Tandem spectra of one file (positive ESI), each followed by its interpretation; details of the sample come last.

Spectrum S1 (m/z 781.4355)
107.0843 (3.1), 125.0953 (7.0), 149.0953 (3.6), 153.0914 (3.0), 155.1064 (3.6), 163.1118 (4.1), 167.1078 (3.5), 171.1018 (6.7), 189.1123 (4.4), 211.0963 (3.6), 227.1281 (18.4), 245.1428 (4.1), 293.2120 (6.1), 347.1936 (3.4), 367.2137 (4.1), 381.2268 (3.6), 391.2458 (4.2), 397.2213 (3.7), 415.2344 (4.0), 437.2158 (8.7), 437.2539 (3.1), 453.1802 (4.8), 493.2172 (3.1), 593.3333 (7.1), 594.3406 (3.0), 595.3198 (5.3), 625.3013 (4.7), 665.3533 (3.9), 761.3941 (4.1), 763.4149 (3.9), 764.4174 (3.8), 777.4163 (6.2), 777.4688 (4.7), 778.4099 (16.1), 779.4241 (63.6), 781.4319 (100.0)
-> Small ions: 171.1018 C9H15O3+, 163.1118 C11H15O+, 155.1064 C9H15O2+. Observed at 7.0 min.

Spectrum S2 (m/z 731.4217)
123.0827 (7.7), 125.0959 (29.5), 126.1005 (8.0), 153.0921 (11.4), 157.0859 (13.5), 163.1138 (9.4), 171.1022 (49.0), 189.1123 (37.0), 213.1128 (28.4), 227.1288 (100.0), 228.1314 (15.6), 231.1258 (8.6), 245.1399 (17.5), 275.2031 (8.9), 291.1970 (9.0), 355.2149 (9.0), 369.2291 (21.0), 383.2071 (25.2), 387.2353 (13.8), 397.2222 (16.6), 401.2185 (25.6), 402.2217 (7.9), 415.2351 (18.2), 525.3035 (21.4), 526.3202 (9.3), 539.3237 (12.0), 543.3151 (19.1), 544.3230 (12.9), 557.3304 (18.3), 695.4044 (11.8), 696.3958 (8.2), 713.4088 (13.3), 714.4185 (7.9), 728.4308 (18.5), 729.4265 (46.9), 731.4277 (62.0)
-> Small ions: 171.1022 C9H15O3+, 157.0859 C8H13O3+. Observed at 7.1 min.

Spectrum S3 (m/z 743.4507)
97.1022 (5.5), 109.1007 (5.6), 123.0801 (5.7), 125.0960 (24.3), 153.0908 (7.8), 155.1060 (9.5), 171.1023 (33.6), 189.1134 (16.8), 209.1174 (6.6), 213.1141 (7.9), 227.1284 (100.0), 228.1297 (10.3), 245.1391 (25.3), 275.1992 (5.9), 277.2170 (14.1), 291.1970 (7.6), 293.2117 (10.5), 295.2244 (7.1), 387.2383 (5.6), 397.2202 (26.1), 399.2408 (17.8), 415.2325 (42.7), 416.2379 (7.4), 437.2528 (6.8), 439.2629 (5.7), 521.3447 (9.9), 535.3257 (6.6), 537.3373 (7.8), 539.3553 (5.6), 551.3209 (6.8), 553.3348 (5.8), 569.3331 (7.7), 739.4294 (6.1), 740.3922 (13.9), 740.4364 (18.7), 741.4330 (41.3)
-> Small ions: 171.1023 C9H15O3+. Observed at 7.1 min.

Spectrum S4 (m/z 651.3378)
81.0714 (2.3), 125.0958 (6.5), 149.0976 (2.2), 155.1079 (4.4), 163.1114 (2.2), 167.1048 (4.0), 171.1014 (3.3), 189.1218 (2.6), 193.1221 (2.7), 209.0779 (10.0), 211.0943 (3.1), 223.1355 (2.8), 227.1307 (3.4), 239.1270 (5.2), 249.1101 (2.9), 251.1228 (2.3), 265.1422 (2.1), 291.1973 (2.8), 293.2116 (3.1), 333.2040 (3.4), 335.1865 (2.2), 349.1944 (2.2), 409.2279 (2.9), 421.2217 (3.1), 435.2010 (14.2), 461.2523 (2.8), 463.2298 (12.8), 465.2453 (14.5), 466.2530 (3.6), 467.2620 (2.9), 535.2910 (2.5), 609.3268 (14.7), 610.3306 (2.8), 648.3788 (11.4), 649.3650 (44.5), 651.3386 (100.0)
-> Precursor loses C2H2O to 609.3268. Small ions: 171.1014 C9H15O3+. Observed at 7.2 min.

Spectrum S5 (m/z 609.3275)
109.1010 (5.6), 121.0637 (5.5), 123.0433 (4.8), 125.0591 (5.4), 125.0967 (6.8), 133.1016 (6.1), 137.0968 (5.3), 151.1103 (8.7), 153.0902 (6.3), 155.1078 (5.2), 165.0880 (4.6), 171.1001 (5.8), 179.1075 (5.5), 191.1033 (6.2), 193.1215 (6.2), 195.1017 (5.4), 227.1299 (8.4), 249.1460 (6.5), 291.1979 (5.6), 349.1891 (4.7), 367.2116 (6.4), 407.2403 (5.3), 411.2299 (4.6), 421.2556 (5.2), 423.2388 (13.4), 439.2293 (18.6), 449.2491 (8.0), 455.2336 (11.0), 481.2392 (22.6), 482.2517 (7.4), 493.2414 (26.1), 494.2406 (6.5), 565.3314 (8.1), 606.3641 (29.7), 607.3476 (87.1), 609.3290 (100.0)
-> Small ions: 137.0968 C9H13O+, 133.1016 C10H13+, 109.1010 C8H13+. Observed at 7.2 min.

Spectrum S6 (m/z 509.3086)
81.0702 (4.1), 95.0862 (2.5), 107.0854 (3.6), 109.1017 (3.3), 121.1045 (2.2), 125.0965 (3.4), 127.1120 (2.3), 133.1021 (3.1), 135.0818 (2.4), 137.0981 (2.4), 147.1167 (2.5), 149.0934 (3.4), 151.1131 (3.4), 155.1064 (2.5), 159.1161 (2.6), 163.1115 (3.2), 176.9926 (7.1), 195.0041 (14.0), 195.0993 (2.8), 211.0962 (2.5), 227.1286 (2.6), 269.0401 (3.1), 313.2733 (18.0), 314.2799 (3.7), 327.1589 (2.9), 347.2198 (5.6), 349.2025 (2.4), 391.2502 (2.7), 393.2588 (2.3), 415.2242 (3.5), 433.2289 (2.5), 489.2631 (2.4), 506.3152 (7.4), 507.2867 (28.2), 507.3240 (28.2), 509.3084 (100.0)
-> Small ions: 147.1167 C11H15+, 127.1120 C8H15O+, 109.1017 C8H13+, 107.0854 C8H11+, 81.0702 C6H9+. Observed at 7.2 min.

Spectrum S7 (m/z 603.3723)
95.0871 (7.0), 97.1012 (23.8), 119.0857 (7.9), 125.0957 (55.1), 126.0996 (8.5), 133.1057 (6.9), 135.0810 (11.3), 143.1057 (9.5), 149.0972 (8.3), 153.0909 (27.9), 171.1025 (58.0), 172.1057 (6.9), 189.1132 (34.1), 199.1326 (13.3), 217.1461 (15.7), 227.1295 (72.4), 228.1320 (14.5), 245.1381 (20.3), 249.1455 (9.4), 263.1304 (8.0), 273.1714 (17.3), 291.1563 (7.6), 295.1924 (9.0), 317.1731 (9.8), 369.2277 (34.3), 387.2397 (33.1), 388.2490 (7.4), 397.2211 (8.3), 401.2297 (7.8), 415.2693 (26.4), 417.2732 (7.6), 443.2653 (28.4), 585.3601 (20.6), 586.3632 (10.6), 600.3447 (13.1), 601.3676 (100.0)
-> Ion formula probably C31H55O11+. Observed at 7.2 min.
Peak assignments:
97.1012 C7H13+
119.0857 C9H11+
135.0810 C9H11O+
149.0972 C10H13O+
153.0909 C9H13O2+
171.1025 C9H15O3+
189.1132 C9H17O4+
199.1326 C11H19O3+
245.1381 C12H21O5+
369.2277 C20H33O6+
415.2693 C22H39O7+
443.2653 C23H39O8+

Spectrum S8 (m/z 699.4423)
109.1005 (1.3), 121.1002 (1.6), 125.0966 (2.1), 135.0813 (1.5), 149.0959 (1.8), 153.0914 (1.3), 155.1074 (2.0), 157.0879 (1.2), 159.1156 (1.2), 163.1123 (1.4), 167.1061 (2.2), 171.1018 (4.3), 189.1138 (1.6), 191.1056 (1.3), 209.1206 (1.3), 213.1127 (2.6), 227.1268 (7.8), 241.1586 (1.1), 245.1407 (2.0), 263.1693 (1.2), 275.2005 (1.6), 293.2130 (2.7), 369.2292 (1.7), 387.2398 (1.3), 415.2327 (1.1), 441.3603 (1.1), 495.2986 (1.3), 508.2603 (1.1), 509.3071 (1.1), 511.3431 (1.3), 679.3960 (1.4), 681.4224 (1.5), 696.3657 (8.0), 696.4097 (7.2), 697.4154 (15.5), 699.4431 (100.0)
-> Small ions: 171.1018 C9H15O3+, 163.1123 C11H15O+, 155.1074 C9H15O2+, 153.0914 C9H13O2+, 149.0959 C10H13O+. Observed at 7.2 min.

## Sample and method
Sample origin: Homo sapiens
Instrument: maXis
Preparation in this study: C18 reversed-phase UPLC coupled to a Bruker Daltonics maXis Impact QTOF mass spectrometer for untargeted metabolomics.
Method: C18 RP-UPLC, Bruker maXis Impact
Title: ONR Fecal match - ONR Plasma match
